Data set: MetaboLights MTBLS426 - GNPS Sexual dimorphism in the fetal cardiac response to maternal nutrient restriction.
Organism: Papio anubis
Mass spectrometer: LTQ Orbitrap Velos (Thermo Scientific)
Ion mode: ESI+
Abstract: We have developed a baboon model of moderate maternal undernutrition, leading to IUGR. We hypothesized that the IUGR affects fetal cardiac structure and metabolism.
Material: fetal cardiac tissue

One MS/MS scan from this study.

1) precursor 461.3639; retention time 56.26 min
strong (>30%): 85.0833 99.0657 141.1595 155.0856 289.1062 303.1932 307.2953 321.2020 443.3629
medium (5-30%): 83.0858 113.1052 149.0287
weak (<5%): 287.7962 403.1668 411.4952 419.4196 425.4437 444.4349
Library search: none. No formula scored well. By mass alone: 155.0856 C12H11+, 99.0657 C3H7N4+, 83.0858 C6H11+.
